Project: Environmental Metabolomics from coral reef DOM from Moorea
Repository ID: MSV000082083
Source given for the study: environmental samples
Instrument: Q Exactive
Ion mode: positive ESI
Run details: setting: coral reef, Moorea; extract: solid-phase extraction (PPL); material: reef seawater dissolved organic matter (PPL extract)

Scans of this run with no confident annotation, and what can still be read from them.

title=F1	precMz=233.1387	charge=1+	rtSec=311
215.1074, 6
205.1225, 4
200.9487, 9
191.1063, 3
188.1070, 7
187.1484, 4
187.1126, 10
187.0756, 4
173.1341, 8
173.0958, 15
173.0723, 10
173.0597, 3
165.0916, 2
161.0815, 5 "C7H13O4+"
159.1171, 12
159.0805, 8
145.1014, 9
145.0651, 5 "C10H9O+"
131.0854, 7 "C10H11+"
129.0702, 5 "C10H9+"
129.0547, 5 "C6H9O3+"
127.0756, 100 "C7H11O2+"
119.0858, 5 "C9H11+"
115.0753, 9 "C6H11O2+"
111.0441, 10 "C6H7O2+"
109.0648, 2
105.0702, 4
101.0600, 9 "C5H9O2+"
99.0443, 5 "C5H7O2+"
95.0857, 2
93.0701, 5 "C7H9+"
91.0545, 5 "C7H7+"
89.0599, 6 "C4H9O2+"
85.0286, 4
83.0494, 8 "C5H7O+"
81.0702, 5 "C6H9+"
//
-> C11H21O5+; most likely C11H20O5 as [M+H]+. No structure assigned. (p = 0.88)

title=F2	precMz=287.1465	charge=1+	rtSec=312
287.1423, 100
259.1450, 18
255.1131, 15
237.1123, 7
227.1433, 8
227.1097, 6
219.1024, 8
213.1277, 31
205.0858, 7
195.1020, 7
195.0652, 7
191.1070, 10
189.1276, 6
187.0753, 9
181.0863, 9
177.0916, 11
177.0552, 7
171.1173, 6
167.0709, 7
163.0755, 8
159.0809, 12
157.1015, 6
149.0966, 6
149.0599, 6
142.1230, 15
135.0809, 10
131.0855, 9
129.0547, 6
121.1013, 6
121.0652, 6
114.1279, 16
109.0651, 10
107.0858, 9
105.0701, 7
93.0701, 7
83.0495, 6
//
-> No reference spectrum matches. No confident formula. Fragments with one fitting formula: 171.1173 C13H15+, 157.1015 C12H13+, 149.0966 C10H13O+, 142.1230 C8H16NO+, 135.0809 C9H11O+, 131.0855 C10H11+, 121.1013 C9H13+, 121.0652 C8H9O+, 114.1279 C7H16N+, 109.0651 C7H9O+, 107.0858 C8H11+, 105.0701 C8H9+, 93.0701 C7H9+, 83.0495 C5H7O+.

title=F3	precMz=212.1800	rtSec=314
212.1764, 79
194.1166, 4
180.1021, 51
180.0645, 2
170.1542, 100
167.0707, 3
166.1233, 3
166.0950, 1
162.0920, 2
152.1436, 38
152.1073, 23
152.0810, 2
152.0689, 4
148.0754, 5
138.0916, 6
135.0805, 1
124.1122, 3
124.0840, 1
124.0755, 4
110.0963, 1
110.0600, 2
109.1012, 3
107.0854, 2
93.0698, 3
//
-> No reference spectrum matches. No confident formula.

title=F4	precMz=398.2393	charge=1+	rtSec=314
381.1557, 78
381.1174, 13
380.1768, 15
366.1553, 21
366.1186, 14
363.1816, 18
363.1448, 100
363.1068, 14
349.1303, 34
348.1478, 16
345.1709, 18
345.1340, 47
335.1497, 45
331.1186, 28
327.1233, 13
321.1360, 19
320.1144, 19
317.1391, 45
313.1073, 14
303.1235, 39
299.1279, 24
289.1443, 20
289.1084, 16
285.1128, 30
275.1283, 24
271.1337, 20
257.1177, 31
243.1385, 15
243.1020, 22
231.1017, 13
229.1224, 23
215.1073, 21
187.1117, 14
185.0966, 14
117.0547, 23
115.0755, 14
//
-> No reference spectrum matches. No confident formula. Fragments with one fitting formula: 117.0547 C5H9O3+, 115.0755 C6H11O2+.

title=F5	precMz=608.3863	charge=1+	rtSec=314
527.3081, 2
447.3466, 4
219.1229, 3
214.1913, 3
201.1117, 3
177.1125, 8 "C8H17O4+ (*CCOCCOCCOCCO)"
175.0970, 5 "C8H15O4+"
157.0862, 6 "C8H13O3+"
139.0757, 3
133.0861, 23 "C6H13O3+ (*CCOCCOCCO)"
131.0706, 13 "C6H11O3+"
117.0912, 4 "C6H13O2+"
115.0757, 2
113.0599, 29 "C6H9O2+"
101.0600, 2
97.0650, 1
95.0493, 6 "C6H7O+"
89.0599, 40 "C4H9O2+ (*CCOCCO)"
87.0443, 100 "C4H7O2+"
86.0967, 2
//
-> Likely HO-PEG13-OH, OCCOCCOCCOCCOCCOCCOCCOCCOCCOCCOCCOCCOCCO (C26H54O14, [M+NH4]+). Likely class: Organooxygen compounds. (p = 0.79).
Possible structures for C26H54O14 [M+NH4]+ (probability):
- HO-PEG13-OH, OCCOCCOCCOCCOCCOCCOCCOCCOCCOCCOCCOCCOCCO, p=0.79
- none of these, p=0.21

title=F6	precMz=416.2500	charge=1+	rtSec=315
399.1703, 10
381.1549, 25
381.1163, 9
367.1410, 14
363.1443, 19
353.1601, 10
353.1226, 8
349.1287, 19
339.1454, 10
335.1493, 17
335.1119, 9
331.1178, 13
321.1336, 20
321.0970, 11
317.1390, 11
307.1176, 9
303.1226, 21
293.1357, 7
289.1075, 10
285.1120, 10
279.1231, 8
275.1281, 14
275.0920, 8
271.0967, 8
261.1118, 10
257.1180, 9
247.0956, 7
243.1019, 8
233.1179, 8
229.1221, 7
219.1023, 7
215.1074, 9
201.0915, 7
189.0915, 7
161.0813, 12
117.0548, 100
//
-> Tentatively COC(=O)COCCOCCOCCOCCOCCOCCOCCO or a related isomer (C17H34O10, [M+NH4]+). Some main peaks are unassigned, so the spectrum may be mixed.

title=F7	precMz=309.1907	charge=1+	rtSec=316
277.1650, 9 "C13H25O6+"
177.1124, 12 "C8H17O4+"
145.0862, 2
133.0861, 24 "C6H13O3+"
127.0755, 36 "C7H11O2+"
115.0755, 100 "C6H11O2+"
101.0599, 8 "C5H9O2+"
89.0599, 62 "C4H9O2+"
87.0442, 1
83.0494, 5 "C5H7O+"
//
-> Tentative composition C14H29O7+. Another ion of the same compound would help confirm this. (p = 0.82)

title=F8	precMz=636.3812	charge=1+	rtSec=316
447.3462, 2
283.1432, 1
177.1126, 10 "C8H17O4+ (*CCOCCOCCOCCO)"
175.0965, 1
161.0814, 11 "C7H13O4+"
133.0861, 32 "C6H13O3+ (*CCOCCOCCO)"
131.0704, 2
120.0811, 1
117.0548, 100 "C5H9O3+"
116.0714, 1
113.0599, 1
111.0443, 1
103.0754, 1
89.0599, 46 "C4H9O2+ (*CCOCCO)"
87.0444, 8 "C4H7O2+"
86.0967, 3
84.0446, 1
//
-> Likely COC(=O)COCCOCCOCCOCCOCCOCCOCCOCCOCCOCCOCCOCCO (C27H54O15, [M+NH4]+). Likely class: Carboxylic acids and derivatives. (p = 0.73).
Possible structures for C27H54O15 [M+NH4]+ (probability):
- COC(=O)COCCOCCOCCOCCOCCOCCOCCOCCOCCOCCOCCOCCO, p=0.73
- O=C(O)CCOCCOCCOCCOCCOCCOCCOCCOCCOCCOCCOCCOCCO, p=0.06
- none of these, p=0.21

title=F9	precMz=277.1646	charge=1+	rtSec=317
260.1274, 3
259.1290, 3
258.9736, 26
245.1274, 4
232.1339, 3
231.1386, 4
231.1018, 3
230.9789, 64
218.1175, 8
217.1210, 5
217.0868, 3
203.1069, 3
199.1118, 3
189.0911, 3
185.0965, 3
177.1126, 11 "C8H17O4+"
175.1118, 3
173.0968, 3
171.1166, 4
171.0804, 3
159.1171, 3
157.1018, 4
149.0967, 3
143.0856, 4 "C11H11+"
133.0861, 30 "C6H13O3+"
131.0856, 3
128.0620, 5
127.0755, 100 "C7H11O2+"
119.0856, 3
111.0441, 3
105.0700, 3
101.0598, 14 "C5H9O2+"
89.0598, 88 "C4H9O2+"
87.0442, 3
86.0601, 3
83.0493, 14 "C5H7O+"
//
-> Tentative composition C13H25O6+. (p = 0.80)

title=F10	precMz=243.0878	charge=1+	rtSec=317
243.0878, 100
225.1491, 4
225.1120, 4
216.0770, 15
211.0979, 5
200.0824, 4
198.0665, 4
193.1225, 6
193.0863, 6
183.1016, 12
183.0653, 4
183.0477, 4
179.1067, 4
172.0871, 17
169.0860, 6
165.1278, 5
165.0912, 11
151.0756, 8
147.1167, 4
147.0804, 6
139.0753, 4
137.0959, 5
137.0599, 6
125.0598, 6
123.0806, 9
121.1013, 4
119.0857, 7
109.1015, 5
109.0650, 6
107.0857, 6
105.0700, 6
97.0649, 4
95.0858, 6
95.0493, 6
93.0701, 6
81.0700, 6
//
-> [M+H]+ of C12H10N4O2; probably lumichrome, Cc1cc2nc3[nH]c(=O)[nH]c(=O)c3nc2cc1C or a near isomer.

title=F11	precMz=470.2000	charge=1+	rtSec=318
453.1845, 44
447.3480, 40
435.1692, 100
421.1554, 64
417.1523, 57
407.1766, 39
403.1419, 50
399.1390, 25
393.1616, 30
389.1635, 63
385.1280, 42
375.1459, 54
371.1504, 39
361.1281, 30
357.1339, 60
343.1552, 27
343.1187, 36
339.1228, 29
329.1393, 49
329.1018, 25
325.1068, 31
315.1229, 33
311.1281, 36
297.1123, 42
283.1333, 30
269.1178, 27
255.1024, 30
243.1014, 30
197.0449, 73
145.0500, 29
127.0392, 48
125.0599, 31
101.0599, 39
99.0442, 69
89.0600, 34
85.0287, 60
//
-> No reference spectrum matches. No confident formula. Fragments with one fitting formula: 145.0500 C6H9O4+, 127.0392 C6H7O3+, 125.0599 C7H9O2+, 101.0599 C5H9O2+, 99.0442 C5H7O2+, 89.0600 C4H9O2+, 85.0287 C4H5O2+. Often a marker: 89.0600 (polyethylene glycol unit); isomers are possible.

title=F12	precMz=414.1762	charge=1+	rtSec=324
379.1379, 1
365.1789, 1
249.1333, 1
233.1015, 2
175.0967, 5 "C8H15O4+"
161.0811, 8 "C7H13O4+"
143.0705, 1
131.0704, 19 "C6H11O3+"
117.0547, 96 "C5H9O3+"
103.0754, 1
99.0441, 100 "C5H7O2+"
87.0442, 38 "C4H7O2+"
//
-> C19H28NO9+; most likely C19H24O9 as [M+NH4]+. No structure assigned. A better scan would help confirm this. (p = 0.83)

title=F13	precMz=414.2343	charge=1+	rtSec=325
414.2332, 5 "C17H36NO10+ precursor"
365.1806, 1
249.1334, 1
233.1020, 2
175.0966, 5 "C8H15O4+"
161.0810, 9 "C7H13O4+"
143.0703, 1
131.0704, 20 "C6H11O3+"
117.0547, 95 "C5H9O3+"
103.0754, 1
99.0441, 100 "C5H7O2+"
87.0442, 37 "C4H7O2+"
//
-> Tentatively COC(=O)CCOCCOCCOCCOCCOCCOCC(=O)OC or a related isomer (C17H32O10, [M+NH4]+). Likely class: Carboxylic acids and derivatives. (p = 0.51).
Possible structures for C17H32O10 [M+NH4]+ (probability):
- COC(=O)CCOCCOCCOCCOCCOCCOCCC(=O)O, p=0.22
- COC(=O)CCOCCOCCOCCOCCOCCOCC(=O)OC, p=0.10
- none of these, p=0.68

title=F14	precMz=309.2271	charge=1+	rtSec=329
309.2273, 7 "C15H33O6+ precursor"
291.1589, 4
291.1242, 6
277.1151, 7
249.1094, 4
245.1543, 4
245.1173, 5
231.1021, 8
217.1210, 4
203.1069, 7
189.1120, 4
189.0913, 6
187.1116, 4
185.0968, 4
175.1330, 14 "C9H19O3+"
175.1115, 4
161.0967, 5 "C11H13O+"
159.1171, 4 "C12H15+"
148.0685, 9
147.0803, 4
147.0654, 13 "C6H11O4+"
145.1012, 5 "C11H13+"
145.0862, 7 "C7H13O3+"
133.1015, 4 "C10H13+"
130.0581, 7
129.0548, 9 "C6H9O3+"
127.0755, 100 "C7H11O2+"
119.0856, 4
117.0912, 75 "C6H13O2+"
115.0756, 12 "C6H11O2+"
111.0442, 5 "C6H7O2+"
109.0648, 4 "C7H9O+"
101.0600, 9 "C5H9O2+"
99.0806, 4
89.0599, 8 "C4H9O2+"
83.0494, 6 "C5H7O+"
//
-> Tentative composition C15H33O6+. A better scan would help confirm this. (p = 0.68).
Possible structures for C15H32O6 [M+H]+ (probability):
- PPG (5), CC(O)COC(C)COC(C)COC(C)COC(C)CO, p=0.19
- CC(O)COC(C)COCC(C)OCC(C)OCC(C)O, p=0.04
- none of these, p=0.77

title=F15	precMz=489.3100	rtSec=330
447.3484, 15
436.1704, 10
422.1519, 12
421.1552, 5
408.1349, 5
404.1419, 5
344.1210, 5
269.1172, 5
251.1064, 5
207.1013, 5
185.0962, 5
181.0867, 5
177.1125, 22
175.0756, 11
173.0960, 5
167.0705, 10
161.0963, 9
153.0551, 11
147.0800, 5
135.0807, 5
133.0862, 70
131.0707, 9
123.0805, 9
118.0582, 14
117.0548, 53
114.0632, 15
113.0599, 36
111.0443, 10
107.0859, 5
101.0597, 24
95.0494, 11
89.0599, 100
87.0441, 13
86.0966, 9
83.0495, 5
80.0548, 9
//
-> Tentative composition C21H46NO11+. What was isolated is the M+1 isotope of that ion. (p = 0.50)

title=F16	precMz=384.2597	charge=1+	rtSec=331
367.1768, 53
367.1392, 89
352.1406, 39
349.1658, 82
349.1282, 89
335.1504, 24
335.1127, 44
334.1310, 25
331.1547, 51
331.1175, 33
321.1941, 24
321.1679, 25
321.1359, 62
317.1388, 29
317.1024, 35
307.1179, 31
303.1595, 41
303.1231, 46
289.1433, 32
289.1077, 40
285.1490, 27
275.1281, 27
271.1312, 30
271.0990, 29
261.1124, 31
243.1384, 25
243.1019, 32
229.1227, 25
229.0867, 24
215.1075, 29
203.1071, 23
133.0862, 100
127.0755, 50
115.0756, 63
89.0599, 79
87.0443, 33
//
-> C17H38NO8+; most likely C17H34O8 as [M+NH4]+. No structure assigned. Some main peaks are unassigned, so the spectrum may be mixed.
